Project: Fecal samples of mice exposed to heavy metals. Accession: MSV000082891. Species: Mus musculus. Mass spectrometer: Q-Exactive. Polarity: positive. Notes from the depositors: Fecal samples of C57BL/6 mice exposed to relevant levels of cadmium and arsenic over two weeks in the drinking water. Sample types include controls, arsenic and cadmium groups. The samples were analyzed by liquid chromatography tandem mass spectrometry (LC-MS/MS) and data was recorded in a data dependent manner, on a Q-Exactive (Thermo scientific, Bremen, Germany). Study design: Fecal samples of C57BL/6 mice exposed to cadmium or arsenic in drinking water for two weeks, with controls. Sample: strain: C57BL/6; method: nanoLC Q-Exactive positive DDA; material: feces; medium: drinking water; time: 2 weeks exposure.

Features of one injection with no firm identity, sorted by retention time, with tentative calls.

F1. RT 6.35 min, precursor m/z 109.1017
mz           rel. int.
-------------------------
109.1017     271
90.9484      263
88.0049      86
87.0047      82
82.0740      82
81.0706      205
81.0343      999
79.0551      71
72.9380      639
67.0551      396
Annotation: Composition C8H13+; not identified further. Another ion of the same compound would help confirm this. Much of the strong signal is not assigned to this ion.

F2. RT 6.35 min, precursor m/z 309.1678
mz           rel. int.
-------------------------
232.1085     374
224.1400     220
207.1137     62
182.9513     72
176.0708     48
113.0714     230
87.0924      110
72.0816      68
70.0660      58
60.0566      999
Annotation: Ion formula probably C15H26NaO5+. This spectrum alone may not be enough to confirm it.

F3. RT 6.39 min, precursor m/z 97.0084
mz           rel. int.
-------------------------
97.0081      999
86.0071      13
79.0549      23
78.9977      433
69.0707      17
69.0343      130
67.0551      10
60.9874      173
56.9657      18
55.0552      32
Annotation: Neutral losses: H2O to 78.9977, 2 H2O to 60.9874. No formula scored well. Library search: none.

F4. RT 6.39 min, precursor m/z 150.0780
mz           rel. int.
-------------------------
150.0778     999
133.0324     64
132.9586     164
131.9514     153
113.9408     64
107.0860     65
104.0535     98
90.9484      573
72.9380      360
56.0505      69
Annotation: By mass alone: 56.0505 C3H6N+. No formula scored well. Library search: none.

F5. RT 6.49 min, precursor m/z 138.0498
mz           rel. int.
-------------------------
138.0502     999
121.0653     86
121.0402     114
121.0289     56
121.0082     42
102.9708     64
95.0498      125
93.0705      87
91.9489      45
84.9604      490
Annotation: By mass alone: 93.0705 C7H9+. No formula scored well. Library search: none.

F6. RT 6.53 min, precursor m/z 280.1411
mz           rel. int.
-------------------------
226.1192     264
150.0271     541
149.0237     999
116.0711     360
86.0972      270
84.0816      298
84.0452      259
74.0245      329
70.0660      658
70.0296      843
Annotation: By mass alone: 116.0711 C5H10NO2+, 86.0972 C5H12N+, 84.0816 C5H10N+, 84.0452 C4H6NO+, 74.0245 C2H4NO2+, 70.0660 C4H8N+, 70.0296 C3H4NO+. Possible markers: 86.0972 (leucine or isoleucine immonium), 84.0816 (lysine or pipecolate immonium), 84.0452 (glutamate or glutamine fragment). No formula scored well. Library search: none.

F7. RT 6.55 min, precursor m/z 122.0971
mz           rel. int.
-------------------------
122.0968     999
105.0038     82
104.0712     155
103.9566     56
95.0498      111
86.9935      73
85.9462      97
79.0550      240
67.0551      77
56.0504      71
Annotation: Ion formula probably C8H12N+. This spectrum alone may not be enough to confirm it.

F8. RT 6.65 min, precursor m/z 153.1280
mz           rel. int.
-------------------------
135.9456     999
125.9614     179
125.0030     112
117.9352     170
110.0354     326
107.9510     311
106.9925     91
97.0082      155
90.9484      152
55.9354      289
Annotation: Ion formula probably C10H17O+. This scan alone may not settle the call. Much of the strong signal is not assigned to this ion.
